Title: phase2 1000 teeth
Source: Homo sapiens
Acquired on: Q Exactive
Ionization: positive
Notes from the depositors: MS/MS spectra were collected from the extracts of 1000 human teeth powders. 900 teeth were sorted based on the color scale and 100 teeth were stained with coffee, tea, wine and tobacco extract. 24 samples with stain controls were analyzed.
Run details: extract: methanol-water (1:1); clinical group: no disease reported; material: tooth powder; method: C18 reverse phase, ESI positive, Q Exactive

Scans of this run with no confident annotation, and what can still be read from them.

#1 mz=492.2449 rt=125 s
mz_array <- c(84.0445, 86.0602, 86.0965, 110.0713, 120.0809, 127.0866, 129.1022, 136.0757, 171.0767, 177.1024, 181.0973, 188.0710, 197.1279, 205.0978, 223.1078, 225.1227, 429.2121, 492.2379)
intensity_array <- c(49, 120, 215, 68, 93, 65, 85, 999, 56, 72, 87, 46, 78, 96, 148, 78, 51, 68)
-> Best ion formula, uncertain: C23H34N5O7+. A better scan would help confirm this.
Assigned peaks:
- 429.2121 = C22H29N4O5+ (CH5NO2 lost)
- 225.1227 = C11H17N2O3+
- 223.1078 = C11H15N2O3+
- 205.0978 = C11H13N2O2+
- 197.1279 = C10H17N2O2+
- 188.0710 = C11H10NO2+
- 181.0973 = C9H13N2O2+
- 177.1024 = C10H13N2O+
- 171.0767 = C7H11N2O3+
- 136.0757 = C8H10NO+
- 129.1022 = C6H13N2O+
- 127.0866 = C6H11N2O+
- 120.0809 = C8H10N+
- 110.0713 = C5H8N3+
- 86.0965 = C5H12N+
- 86.0602 = C4H8NO+
- 84.0445 = C4H6NO+

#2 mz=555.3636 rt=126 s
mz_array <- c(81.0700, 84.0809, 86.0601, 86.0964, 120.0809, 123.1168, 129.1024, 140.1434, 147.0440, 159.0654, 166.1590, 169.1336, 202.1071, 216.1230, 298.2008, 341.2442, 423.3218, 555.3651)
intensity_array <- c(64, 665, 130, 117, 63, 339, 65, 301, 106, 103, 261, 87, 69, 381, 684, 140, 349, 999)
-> Best ion formula, uncertain: C29H51N2O8+.
Assigned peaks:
- 555.3651 = C29H51N2O8+ (precursor)
- 423.3218 = C24H43N2O4+
- 341.2442 = C18H33N2O4+
- 298.2008 = C16H28NO4+
- 216.1230 = C10H18NO4+
- 202.1071 = C9H16NO4+
- 169.1336 = C9H17N2O+
- 166.1590 = C11H20N+
- 159.0654 = C7H11O4+
- 147.0440 = C9H7O2+
- 140.1434 = C9H18N+
- 129.1024 = C6H13N2O+
- 123.1168 = C9H15+
- 120.0809 = C8H10N+
- 86.0964 = C5H12N+
- 86.0601 = C4H8NO+
- 84.0809 = C5H10N+
- 81.0700 = C6H9+

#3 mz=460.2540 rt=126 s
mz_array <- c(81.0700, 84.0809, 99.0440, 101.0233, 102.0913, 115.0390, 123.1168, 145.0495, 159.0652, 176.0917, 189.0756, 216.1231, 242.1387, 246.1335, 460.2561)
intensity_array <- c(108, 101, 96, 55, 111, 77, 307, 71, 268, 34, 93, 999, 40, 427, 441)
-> Best ion formula, uncertain: C22H38NO9+.
Assigned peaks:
- 460.2561 = C22H38NO9+ (precursor)
- 246.1335 = C11H20NO5+
- 216.1231 = C10H18NO4+
- 189.0756 = C8H13O5+
- 159.0652 = C7H11O4+
- 145.0495 = C6H9O4+
- 123.1168 = C9H15+
- 115.0390 = C5H7O3+
- 102.0913 = C5H12NO+
- 101.0233 = C4H5O3+
- 99.0440 = C5H7O2+
- 84.0809 = C5H10N+
- 81.0700 = C6H9+

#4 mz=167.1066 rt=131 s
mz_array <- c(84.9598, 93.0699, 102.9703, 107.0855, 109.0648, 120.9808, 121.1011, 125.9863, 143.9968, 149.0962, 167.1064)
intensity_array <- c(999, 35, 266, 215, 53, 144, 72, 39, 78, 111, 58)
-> Best ion formula, uncertain: C10H15O2+. Possibly formed in the source. Some main peaks are unassigned, so the spectrum may be mixed.

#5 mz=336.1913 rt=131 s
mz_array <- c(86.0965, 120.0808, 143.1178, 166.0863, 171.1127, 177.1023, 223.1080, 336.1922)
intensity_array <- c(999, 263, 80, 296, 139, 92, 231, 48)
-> [M+H]+ of C17H25N3O4; a weak lead is Ile-Gly-Phe, CCC(C)C(N)C(=O)NCC(=O)NC(Cc1ccccc1)C(=O)O or something close to it. Class: Polypeptides.
Structure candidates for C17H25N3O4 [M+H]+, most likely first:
- 60% Ile-Gly-Phe, CCC(C)C(N)C(=O)NCC(=O)NC(Cc1ccccc1)C(=O)O
- 15% Leu-Gly-Phe, CC(C)CC(N)C(=O)NCC(=O)NC(Cc1ccccc1)C(=O)O
- 25% other
Assigned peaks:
- 336.1922 = C17H26N3O4+ (precursor)
- 223.1080 = C11H15N2O3+
- 177.1023 = C10H13N2O+
- 171.1127 = C8H15N2O2+
- 166.0863 = C9H12NO2+
- 143.1178 = C7H15N2O+
- 120.0808 = C8H10N+
- 86.0965 = C5H12N+

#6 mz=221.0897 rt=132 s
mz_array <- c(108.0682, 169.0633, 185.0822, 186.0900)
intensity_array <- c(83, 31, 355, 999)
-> The ion is C9H14N2NaO3+. Another ion of the same compound would help confirm this.

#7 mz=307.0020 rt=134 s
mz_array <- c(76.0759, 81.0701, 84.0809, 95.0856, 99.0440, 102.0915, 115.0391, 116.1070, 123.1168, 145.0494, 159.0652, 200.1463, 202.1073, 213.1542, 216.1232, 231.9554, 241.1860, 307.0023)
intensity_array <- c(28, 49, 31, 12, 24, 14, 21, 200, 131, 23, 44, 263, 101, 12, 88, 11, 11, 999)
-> The ion is C10H9ClN4NaO2S+. Another ion of the same compound would help confirm this.

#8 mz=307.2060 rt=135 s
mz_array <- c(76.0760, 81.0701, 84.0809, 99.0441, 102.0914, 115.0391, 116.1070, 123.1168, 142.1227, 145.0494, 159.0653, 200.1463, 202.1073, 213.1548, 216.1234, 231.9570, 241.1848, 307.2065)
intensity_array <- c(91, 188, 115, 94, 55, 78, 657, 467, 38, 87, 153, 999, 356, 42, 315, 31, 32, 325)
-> Small ions: 123.1168 C9H15+, 116.1070 C6H14NO+, 102.0914 C5H12NO+, 99.0441 C5H7O2+, 84.0809 C5H10N+, 81.0701 C6H9+, 76.0760 C3H10NO+. No formula scored well. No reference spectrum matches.

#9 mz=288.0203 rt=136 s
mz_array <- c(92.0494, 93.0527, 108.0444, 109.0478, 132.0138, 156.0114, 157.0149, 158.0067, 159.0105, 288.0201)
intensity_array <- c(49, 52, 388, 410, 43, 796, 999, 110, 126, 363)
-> Likely Cc1onc(NS(=O)(=O)c2ccc(N)cc2)c1Cl (C10H10ClN3O3S, [M+H]+).
Structure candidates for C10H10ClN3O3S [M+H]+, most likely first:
- 73% Cc1onc(NS(=O)(=O)c2ccc(N)cc2)c1Cl
- 27% other
Assigned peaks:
- 288.0201 = C10H11ClN3O3S+ (precursor)
- 159.0105 = C6H7O3S+
- 156.0114 = C6H6NO2S+ (piece *S(=O)(=O)c1ccc(N)cc1)
- 108.0444 = C6H6NO+
- 92.0494 = C6H6N+ (piece *c1ccc(N)cc1)

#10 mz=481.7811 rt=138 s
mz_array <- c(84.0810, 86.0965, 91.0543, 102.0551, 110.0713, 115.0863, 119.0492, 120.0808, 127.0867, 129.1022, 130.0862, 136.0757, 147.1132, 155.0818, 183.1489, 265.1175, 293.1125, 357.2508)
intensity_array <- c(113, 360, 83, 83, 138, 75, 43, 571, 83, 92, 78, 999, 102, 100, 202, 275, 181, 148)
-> Small ions: 155.0818 C7H11N2O2+, 147.1132 C6H15N2O2+, 136.0757 C8H10NO+, 130.0862 C6H12NO2+, 129.1022 C6H13N2O+, 127.0867 C6H11N2O+, 120.0808 C8H10N+, 115.0863 C5H11N2O+, 110.0713 C5H8N3+, 102.0551 C4H8NO2+, 91.0543 C7H7+, 86.0965 C5H12N+, 84.0810 C5H10N+. Often a marker: 136.0757 (tyrosine immonium), 120.0808 (phenylalanine immonium), 86.0965 (leucine or isoleucine immonium); isomers are possible. No formula scored well. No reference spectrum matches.

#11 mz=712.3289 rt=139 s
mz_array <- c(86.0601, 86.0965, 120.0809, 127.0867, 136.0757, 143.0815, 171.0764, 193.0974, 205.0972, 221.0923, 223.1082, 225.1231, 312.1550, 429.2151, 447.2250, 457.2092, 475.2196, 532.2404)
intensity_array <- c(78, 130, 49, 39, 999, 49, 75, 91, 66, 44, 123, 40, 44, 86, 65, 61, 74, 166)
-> C34H46N7O10+; most likely C34H45N7O10 as [M+H]+. No structure assigned.
Structure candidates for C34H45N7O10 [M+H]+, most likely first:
- 11% CC(C)CC(NC(=O)C1CCC(=O)N1)C(=O)NC(CO)C(=O)NC(Cc1ccc(O)cc1)C(=O)NCC(=O)NC(Cc1ccc(O)cc1)C(N)=O (in silico)
- 3% CCC(C)C(NC(=O)C1CCC(=O)N1)C(=O)NC(CO)C(=O)NC(Cc1ccc(O)cc1)C(=O)NCC(=O)NC(Cc1ccc(O)cc1)C(N)=O (in silico)
- 86% other
Assigned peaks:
- 532.2404 = C25H34N5O8+
- 475.2196 = C23H31N4O7+
- 457.2092 = C23H29N4O6+
- 312.1550 = C14H22N3O5+
- 225.1231 = C11H17N2O3+
- 223.1082 = C11H15N2O3+
- 221.0923 = C11H13N2O3+
- 205.0972 = C11H13N2O2+
- 193.0974 = C10H13N2O2+
- 171.0764 = C7H11N2O3+
- 143.0815 = C6H11N2O2+
- 136.0757 = C8H10NO+
- 120.0809 = C8H10N+
- 86.0965 = C5H12N+
- 86.0601 = C4H8NO+

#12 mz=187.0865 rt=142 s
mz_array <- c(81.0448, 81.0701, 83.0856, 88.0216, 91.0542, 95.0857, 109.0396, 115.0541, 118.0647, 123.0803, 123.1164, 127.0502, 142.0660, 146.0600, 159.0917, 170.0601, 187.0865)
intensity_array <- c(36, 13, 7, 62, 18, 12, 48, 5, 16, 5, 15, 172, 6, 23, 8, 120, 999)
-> C11H11N2O+; most likely C11H10N2O as [M+H]+. No structure assigned.
Assigned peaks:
- 187.0865 = C11H11N2O+ (precursor)
- 170.0601 = C11H8NO+ (NH3 lost)
- 159.0917 = C10H11N2+ (CO lost)
- 146.0600 = C9H8NO+ (C2H3N lost)
- 118.0647 = C8H8N+ (C3H3NO lost)
- 109.0396 = C5H5N2O+ (C6H6 lost)
- 91.0542 = C7H7+ (C4H4N2O lost)
- 81.0448 = C4H5N2+

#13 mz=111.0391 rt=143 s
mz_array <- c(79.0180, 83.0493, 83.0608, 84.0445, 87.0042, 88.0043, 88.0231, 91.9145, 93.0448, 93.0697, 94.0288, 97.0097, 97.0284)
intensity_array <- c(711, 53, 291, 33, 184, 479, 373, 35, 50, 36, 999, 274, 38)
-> No formula scored well. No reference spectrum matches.

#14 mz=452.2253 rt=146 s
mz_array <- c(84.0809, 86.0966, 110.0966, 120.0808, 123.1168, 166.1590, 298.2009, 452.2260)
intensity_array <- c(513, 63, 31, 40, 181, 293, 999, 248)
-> Tentatively COC(=O)CCC(=O)OCCN1C(C)(C)CC(OC(=O)CCC(=O)OC)CC1(C)C (C21H35NO8, [M+Na]+).
Structure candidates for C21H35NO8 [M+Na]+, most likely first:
- 52% COC(=O)CCC(=O)OCCN1C(C)(C)CC(OC(=O)CCC(=O)OC)CC1(C)C
- 48% other
Assigned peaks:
- 452.2260 = C21H35NNaO8+ (precursor)
- 298.2009 = C16H28NO4+
- 166.1590 = C11H20N+
- 123.1168 = C9H15+
- 86.0966 = C5H12N+
- 84.0809 = C5H10N+

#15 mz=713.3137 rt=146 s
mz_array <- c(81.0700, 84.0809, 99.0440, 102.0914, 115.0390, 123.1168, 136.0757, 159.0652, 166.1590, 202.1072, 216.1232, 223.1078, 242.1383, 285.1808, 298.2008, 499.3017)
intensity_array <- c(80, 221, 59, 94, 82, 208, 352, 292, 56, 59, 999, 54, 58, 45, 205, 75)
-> C34H45N6O11+; most likely C34H44N6O11 as [M+H]+. No structure assigned.
Structure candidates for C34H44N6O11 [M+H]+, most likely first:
- 14% CC(C)CC(NC(=O)C1CCC(=O)N1)C(=O)NC(CO)C(=O)NC(Cc1ccc(O)cc1)C(=O)NCC(=O)NC(Cc1ccc(O)cc1)C(=O)O (in silico)
- 4% CCC(C)C(NC(=O)C1CCC(=O)N1)C(=O)NC(CO)C(=O)NC(Cc1ccc(O)cc1)C(=O)NCC(=O)NC(Cc1ccc(O)cc1)C(=O)O (in silico)
- 82% other
Assigned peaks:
- 298.2008 = C16H28NO4+
- 285.1808 = C14H25N2O4+
- 242.1383 = C12H20NO4+
- 223.1078 = C11H15N2O3+
- 216.1232 = C10H18NO4+
- 202.1072 = C9H16NO4+
- 166.1590 = C11H20N+
- 159.0652 = C7H11O4+
- 136.0757 = C8H10NO+
- 123.1168 = C9H15+
- 115.0390 = C5H7O3+
- 102.0914 = C5H12NO+
- 99.0440 = C5H7O2+
- 84.0809 = C5H10N+
- 81.0700 = C6H9+
